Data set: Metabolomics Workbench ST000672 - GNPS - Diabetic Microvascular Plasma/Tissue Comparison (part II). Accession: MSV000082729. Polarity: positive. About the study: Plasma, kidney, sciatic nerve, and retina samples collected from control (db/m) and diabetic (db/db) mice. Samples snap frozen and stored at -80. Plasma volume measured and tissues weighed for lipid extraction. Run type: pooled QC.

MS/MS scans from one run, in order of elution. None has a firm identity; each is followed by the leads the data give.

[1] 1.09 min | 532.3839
89.0647[10]
100.1138[24]
104.1068[9]
133.0862[63]
163.1127[14]
165.0962[52]
177.1134[42]
209.1122[16]
221.1353[17]
233.1892[66]
277.2185[75] C18H29O2+
321.2370[42]
360.0826[14]
403.2296[118]
403.2639[19]
472.2718[12]
473.1985[46]
515.3617[428] C28H51O8+ (loss of NH3)
532.3832[999] C28H54NO8+ (precursor)
Best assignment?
Likely formula C28H50O8 ([M+NH4]+, ion C28H54NO8+). This scan alone may not settle the call.
Ranked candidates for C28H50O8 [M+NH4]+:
- CC(C)(C)CC(C)(C)c1ccc(OCCOCCOCCOCCOCCOCCOCCO)cc1 (50%)
- CCCCCC(C)(C)c1ccc(OCCOCCOCCOCCOCCOCCOCCO)cc1 (4%)
- none of these (46%)

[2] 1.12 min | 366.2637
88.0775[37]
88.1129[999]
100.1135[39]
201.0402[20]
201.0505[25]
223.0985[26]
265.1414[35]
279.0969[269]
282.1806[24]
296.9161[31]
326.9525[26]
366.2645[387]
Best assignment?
Formula candidates: C21H36NO4+ (37% of fragment height). Low-mass fragments fit 88.1129 C5H14N+.

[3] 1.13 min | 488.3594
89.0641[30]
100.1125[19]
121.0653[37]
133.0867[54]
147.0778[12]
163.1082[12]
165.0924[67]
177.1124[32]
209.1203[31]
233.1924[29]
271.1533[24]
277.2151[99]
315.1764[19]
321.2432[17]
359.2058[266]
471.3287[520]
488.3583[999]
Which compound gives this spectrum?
Ion formula C26H50NO7+; adduct and structure open.

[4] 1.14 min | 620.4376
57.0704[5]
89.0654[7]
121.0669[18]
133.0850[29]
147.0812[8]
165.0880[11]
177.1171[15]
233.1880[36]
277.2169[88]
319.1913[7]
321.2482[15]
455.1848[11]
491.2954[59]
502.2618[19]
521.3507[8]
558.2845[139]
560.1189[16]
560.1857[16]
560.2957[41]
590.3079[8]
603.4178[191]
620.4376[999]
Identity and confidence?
Ion formula C32H62NO10+; adduct and structure open. This scan alone may not settle the call.

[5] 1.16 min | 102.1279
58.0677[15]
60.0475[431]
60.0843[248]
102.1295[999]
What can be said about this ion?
Best ion formula, uncertain: C6H16N+.

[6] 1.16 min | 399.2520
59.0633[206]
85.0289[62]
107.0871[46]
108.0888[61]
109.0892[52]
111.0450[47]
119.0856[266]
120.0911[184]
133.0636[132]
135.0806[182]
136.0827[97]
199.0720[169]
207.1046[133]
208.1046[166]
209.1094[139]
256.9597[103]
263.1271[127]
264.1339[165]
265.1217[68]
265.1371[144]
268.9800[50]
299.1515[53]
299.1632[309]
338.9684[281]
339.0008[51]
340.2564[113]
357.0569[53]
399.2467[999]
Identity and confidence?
Low-mass fragments fit 119.0856 C9H11+, 111.0450 C6H7O2+, 107.0871 C8H11+, 85.0289 C4H5O2+.

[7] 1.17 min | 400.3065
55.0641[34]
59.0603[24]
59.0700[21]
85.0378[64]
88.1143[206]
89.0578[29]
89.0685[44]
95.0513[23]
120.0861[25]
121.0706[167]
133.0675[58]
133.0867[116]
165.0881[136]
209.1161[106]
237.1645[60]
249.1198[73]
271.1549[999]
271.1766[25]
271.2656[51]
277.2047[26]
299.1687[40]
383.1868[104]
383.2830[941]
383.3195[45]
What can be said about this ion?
Formula candidates: C22H42NO5+ (38% of fragment height). Assuming C22H42NO5+: fragments: 383.2830 C22H39O5+, 271.2656 C17H35O2+, 271.1549 C14H23O5+.

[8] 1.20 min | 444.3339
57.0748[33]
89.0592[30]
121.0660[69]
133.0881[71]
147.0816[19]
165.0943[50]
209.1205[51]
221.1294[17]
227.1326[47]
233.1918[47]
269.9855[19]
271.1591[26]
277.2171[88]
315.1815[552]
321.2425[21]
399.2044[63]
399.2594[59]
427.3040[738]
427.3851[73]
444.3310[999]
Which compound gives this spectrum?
Ion formula C24H46NO6+; adduct and structure open. This scan alone may not settle the call.

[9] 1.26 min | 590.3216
89.0603[13]
104.1077[39] C5H14NO+
133.0862[29]
146.9824[17]
177.1133[19]
247.2048[26] C15H28NaO+
291.2327[57]
335.2576[13]
407.2571[22]
447.2600[36]
487.2198[12]
531.2490[562] C27H41NaO7P+ (loss of C3H9N)
573.4000[266]
590.3217[999] C30H50NNaO7P+ (precursor)
Annotation?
Probably LPC 22:6, C30H50NO7P, as [M+Na]+.

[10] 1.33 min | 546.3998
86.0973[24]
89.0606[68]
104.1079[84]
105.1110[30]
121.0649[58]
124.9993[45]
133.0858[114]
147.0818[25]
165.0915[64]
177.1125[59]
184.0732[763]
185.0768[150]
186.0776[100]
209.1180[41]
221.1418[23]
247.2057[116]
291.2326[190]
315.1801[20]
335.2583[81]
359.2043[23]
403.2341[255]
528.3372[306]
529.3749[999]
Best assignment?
Mass differences fit NH3 to 529.3749. Low-mass fragments fit 104.1079 C5H14NO+, 89.0606 C4H9O2+.

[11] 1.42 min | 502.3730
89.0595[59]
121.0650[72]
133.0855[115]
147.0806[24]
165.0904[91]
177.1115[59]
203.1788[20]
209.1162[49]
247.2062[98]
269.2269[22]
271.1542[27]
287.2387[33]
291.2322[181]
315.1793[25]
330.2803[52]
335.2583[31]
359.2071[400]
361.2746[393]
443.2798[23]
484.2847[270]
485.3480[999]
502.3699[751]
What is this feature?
Mass differences fit NH3 to 485.3480. Low-mass fragments fit 89.0595 C4H9O2+.

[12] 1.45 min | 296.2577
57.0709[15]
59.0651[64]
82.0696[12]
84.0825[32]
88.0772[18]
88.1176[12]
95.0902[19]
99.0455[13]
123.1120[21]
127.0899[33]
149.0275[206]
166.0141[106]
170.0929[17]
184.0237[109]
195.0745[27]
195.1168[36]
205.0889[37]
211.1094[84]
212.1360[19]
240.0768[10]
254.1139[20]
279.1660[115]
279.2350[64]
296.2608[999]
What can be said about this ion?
Best ion formula, uncertain: C18H34NO2+. This scan alone may not settle the call.

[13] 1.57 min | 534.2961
86.0990[11]
104.1070[37] C5H14NO+
162.9458[12]
184.0739[27]
270.9879[7]
326.9533[15]
347.0566[10]
475.2268[175] C21H41KO7P+ (loss of C3H9N)
475.2955[6]
478.2538[8]
516.3482[9]
532.5881[11]
534.2966[999] C24H50KNO7P+ (precursor)
Best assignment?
Likely formula C24H50NO7P ([M+K]+, ion C24H50KNO7P+).

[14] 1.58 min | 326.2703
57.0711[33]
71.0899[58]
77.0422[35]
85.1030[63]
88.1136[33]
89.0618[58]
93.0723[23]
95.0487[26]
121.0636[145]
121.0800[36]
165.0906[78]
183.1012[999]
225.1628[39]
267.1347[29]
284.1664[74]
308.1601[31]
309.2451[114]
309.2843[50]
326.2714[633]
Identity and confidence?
Formula candidates: C19H36NO3+ (37% of fragment height). Top candidate: [M+H]+ of C19H35NO3. Assuming C19H36NO3+: peaks explained: 309.2451 C19H33O3+, 183.1012 C10H15O3+. Mass differences fit NH3 to 309.2451.

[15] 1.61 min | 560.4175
89.0586[14]
121.0645[17] C8H9O+
133.0864[40]
147.0810[9]
162.9603[9]
165.0876[26]
177.1185[18]
209.1229[12]
221.1455[6]
261.2207[41]
265.1636[9]
287.2367[10]
305.2471[50] C20H33O2+
305.2661[10]
331.2576[18]
349.2763[29]
359.2075[20] C18H31O7+
403.2289[107]
500.2007[14]
501.2029[10]
501.2348[32]
502.3459[16]
543.3895[307] C30H55O8+ (loss of NH3)
543.4381[10]
558.6395[20]
560.4154[999] C30H58NO8+ (precursor)
Best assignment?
Likely formula C30H54O8 ([M+NH4]+, ion C30H58NO8+). This scan alone may not settle the call.
Ranked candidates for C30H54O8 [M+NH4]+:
- CCCCCCCCCCc1ccc(OCCOCCOCCOCCOCCOCCOCCO)cc1 (in silico) (16%)
- none of these (84%)

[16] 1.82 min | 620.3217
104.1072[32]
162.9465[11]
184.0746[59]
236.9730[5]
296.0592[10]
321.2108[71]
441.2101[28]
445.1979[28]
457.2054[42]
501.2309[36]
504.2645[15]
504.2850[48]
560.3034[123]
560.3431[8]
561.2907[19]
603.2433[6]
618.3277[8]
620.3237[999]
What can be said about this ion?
Mass differences fit C2H4O2 to 560.3034. Low-mass fragments fit 104.1072 C5H14NO+.

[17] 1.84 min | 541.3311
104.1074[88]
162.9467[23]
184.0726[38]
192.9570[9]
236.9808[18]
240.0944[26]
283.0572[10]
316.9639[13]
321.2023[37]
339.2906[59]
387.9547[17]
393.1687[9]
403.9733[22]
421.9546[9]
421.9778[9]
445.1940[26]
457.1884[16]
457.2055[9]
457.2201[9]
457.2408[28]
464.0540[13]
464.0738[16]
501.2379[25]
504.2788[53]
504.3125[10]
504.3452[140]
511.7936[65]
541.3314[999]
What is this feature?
Low-mass fragments fit 104.1074 C5H14NO+.

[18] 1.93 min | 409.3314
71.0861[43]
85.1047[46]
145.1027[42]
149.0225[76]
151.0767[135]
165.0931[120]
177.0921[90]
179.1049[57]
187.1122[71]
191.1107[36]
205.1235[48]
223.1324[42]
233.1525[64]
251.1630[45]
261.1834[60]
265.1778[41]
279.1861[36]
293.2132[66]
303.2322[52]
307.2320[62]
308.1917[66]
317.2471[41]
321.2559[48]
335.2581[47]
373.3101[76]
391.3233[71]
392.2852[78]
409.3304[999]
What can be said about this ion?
Mass differences fit H2O to 391.3233, 2 H2O to 373.3101. Low-mass fragments fit 145.1027 C11H13+, 71.0861 C5H11+.

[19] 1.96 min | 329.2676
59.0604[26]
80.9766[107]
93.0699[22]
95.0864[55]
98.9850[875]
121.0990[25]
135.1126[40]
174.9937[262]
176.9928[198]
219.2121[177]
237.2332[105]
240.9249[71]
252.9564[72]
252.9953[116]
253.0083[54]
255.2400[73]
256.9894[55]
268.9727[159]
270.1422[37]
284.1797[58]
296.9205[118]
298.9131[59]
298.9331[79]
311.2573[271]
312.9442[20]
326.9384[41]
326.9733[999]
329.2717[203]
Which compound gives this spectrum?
Best ion formula, uncertain: C19H37O4+. This scan alone may not settle the call. Much of the strong signal is not assigned to this ion.
